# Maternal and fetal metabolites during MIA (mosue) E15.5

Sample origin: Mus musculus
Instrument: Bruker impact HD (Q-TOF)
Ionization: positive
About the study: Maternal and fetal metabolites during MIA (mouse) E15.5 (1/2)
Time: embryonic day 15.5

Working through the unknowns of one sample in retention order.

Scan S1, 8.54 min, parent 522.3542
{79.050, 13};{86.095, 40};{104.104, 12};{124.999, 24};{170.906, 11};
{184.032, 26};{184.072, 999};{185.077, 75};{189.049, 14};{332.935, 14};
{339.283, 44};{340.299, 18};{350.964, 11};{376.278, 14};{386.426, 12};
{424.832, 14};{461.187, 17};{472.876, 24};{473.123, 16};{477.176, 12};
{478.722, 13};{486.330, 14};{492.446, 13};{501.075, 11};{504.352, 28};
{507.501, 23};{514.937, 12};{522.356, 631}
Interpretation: Ion formula C26H53NO7P+; adduct and structure open. A better scan would help confirm this. Confidence 0.98.
Fragment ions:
- m/z 86.095 C5H12N+
- m/z 184.072 C5H15NO4P+
- m/z 522.356 C26H53NO7P+ (precursor)

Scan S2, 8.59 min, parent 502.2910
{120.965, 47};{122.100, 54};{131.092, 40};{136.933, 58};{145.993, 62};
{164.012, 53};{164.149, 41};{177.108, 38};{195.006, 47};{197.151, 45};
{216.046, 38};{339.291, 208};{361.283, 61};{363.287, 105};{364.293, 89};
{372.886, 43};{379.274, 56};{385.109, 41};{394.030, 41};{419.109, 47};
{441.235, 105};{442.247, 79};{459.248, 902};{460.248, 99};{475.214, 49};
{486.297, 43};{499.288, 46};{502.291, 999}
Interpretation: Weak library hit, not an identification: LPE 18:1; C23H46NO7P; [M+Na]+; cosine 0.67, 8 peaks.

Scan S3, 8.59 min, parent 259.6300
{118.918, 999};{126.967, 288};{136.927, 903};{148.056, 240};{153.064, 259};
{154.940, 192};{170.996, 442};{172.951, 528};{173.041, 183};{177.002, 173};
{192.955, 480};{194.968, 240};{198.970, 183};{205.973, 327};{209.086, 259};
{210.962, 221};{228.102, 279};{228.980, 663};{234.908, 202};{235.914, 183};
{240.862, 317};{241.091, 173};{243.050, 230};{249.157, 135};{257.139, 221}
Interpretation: Reads as inorganic or metal-containing ion. Confidence 0.65.

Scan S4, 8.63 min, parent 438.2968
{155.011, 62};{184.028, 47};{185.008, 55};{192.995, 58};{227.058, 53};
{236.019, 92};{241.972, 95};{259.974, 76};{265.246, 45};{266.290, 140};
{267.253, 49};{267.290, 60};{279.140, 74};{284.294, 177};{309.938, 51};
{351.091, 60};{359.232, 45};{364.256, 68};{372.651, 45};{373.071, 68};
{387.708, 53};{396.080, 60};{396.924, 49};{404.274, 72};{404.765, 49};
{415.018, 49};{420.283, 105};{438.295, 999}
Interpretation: Ion formula C21H45NO6P+; adduct and structure open. A better scan would help confirm this.

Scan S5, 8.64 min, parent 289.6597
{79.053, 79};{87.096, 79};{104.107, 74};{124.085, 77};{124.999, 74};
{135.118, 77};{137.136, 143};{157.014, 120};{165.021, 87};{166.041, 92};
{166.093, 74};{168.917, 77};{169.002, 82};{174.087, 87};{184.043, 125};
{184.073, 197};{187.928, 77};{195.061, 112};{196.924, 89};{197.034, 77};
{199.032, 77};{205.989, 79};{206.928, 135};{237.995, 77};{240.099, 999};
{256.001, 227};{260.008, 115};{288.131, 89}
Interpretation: No confident match or formula.

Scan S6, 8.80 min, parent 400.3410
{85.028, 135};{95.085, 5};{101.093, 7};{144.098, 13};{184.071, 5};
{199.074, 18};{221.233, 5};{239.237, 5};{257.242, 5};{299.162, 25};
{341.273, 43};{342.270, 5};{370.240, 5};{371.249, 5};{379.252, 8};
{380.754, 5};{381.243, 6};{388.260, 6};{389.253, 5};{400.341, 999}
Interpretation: Ion formula C23H46NO4+; adduct and structure open. Likely class: Fatty Acyls. A better scan would help confirm this. Confidence 0.98.
Fragment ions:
- m/z 85.028 C4H5O2+
- m/z 400.341 C23H46NO4+ (precursor)

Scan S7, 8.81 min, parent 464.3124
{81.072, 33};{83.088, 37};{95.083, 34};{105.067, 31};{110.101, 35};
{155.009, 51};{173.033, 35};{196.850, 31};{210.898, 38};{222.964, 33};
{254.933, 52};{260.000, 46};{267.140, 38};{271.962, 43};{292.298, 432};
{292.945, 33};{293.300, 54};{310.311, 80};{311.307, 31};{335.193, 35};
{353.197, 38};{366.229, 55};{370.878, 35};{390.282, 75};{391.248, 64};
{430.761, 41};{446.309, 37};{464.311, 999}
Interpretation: C23H47NO6P+; most likely C23H46NO6P as [M+H]+. No structure assigned. Likely class: Glycerophospholipids. Confidence 0.74.
Fragment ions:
- m/z 155.009 C3H8O5P+
- m/z 292.298 C20H38N+
- m/z 366.229 C21H35O3P+•
- m/z 464.311 C23H47NO6P+ (precursor)

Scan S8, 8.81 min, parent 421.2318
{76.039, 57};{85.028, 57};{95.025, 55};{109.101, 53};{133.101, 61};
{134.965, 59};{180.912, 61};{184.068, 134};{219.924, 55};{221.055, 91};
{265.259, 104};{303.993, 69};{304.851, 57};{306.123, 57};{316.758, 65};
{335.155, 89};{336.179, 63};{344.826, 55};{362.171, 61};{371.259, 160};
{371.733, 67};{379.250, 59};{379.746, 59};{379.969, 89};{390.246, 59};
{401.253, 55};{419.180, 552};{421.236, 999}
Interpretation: No confident match or formula.

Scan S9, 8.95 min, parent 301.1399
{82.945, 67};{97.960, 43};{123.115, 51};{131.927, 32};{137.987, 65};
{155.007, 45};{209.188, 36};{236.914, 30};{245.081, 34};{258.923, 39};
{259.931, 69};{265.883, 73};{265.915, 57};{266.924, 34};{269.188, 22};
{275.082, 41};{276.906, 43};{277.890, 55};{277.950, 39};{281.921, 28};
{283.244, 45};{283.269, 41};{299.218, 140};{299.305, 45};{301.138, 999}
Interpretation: Ion formula C16H22NaO4+; adduct and structure open. This ion alone may not settle the call.

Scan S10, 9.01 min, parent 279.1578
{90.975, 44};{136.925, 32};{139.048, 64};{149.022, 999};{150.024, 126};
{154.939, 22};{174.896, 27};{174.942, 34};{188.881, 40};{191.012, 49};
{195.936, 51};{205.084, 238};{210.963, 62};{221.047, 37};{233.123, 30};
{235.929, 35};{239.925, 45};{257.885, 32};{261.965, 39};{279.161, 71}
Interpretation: C16H23O4+; most likely C16H22O4 as [M+H]+. No structure assigned. A better scan would help confirm this. Confidence 0.86.
Structure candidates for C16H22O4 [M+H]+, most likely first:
- Dibutyl phthalate, CCCCOC(=O)c1ccccc1C(=O)OCCCC: 32%
- Octyl hydrogen phthalate, CCCCCCCCOC(=O)c1ccccc1C(=O)O: 3%
- Diisobutyl phthalate, CC(C)COC(=O)c1ccccc1C(=O)OCC(C)C: 3%
- other: 62%
Fragment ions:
- m/z 149.022 C8H5O3+
- m/z 205.084 C12H13O3+

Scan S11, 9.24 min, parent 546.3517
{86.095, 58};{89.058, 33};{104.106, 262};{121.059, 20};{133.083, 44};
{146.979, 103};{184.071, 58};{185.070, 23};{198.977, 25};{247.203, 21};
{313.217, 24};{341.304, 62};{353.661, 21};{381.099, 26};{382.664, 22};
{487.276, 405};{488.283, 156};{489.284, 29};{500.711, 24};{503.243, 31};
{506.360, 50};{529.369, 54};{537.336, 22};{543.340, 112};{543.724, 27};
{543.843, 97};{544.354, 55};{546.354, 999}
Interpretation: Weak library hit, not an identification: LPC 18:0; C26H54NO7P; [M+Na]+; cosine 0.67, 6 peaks. Formula candidates: C26H54NNaO7P+ (52% of fragment height). Neutral losses: C3H9N to 487.276.

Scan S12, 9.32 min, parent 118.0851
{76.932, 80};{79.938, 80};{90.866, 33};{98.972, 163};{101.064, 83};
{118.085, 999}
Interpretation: Tentative composition C5H12NO2+. A better scan would help confirm this.

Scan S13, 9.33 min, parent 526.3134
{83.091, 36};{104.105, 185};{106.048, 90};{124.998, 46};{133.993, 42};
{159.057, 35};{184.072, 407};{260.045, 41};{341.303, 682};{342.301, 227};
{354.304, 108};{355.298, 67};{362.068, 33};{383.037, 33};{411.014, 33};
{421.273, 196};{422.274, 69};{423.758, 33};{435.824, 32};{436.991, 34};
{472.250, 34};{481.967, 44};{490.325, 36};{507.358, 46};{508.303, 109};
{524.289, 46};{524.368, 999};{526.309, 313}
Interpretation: Ion formula C24H49NO9P+; adduct and structure open. Confidence 1.00.
Fragment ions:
- m/z 124.998 C2H6O4P+
- m/z 184.072 C5H15NO4P+
- m/z 341.303 C21H41O3+
- m/z 508.303 C24H47NO8P+
- m/z 526.309 C24H49NO9P+ (precursor)

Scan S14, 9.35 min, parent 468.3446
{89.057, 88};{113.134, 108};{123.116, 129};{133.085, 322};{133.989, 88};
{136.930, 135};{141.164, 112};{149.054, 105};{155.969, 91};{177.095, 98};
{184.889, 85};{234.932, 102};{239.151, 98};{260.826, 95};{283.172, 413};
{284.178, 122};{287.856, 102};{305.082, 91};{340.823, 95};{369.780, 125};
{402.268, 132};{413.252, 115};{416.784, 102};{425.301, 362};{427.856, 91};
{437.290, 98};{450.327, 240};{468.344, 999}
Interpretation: Not annotated.

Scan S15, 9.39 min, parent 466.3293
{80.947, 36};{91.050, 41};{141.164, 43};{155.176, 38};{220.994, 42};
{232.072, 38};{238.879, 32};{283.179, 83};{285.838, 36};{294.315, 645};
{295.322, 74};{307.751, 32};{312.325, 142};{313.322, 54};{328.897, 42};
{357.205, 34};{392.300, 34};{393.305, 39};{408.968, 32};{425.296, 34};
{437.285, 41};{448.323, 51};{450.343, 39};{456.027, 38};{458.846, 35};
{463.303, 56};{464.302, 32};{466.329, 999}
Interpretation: Tentatively the lipid LPE O-18:1 (C23H48NO6P, [M+H]+). Confidence 0.56.
Fragment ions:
- m/z 141.164 C10H21+
- m/z 232.072 C9H15NO4P+
- m/z 294.315 C20H40N+
- m/z 312.325 C20H42NO+
- m/z 466.329 C23H49NO6P+ (precursor)

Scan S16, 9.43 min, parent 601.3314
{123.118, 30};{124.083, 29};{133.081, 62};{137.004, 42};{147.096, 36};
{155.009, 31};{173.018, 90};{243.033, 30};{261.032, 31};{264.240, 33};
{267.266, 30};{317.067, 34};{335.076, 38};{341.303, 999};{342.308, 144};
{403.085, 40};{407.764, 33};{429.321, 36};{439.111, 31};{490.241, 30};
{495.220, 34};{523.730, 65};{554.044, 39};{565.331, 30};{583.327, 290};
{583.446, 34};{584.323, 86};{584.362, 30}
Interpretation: Tentatively the lipid LPI 18:0 (C27H53O12P, [M+H]+). A better scan would help confirm this. Confidence 0.69.
Fragment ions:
- m/z 341.303 C21H41O3+

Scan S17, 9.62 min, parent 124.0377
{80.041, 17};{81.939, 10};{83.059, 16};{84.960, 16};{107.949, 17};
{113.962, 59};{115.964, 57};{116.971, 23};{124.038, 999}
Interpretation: Reads as inorganic or metal-containing ion. A better scan would help confirm this. Confidence 0.76.

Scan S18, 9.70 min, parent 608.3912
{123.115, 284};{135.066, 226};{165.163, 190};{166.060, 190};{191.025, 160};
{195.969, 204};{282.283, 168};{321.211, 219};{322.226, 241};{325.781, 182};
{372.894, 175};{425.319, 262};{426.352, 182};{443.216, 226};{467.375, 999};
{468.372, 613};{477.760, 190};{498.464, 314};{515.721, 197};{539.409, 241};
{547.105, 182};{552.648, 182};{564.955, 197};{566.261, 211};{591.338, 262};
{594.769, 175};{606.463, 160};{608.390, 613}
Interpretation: Tentative composition C30H59NO9P+. A better scan would help confirm this.

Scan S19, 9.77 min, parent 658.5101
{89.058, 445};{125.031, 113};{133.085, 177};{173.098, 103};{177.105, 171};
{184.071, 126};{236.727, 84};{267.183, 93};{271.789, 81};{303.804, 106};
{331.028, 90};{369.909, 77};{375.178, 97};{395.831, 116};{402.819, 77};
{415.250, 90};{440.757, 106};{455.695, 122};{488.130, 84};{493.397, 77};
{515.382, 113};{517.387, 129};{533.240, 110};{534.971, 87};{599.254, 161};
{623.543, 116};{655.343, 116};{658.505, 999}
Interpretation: Tentative composition C33H72NO11+.
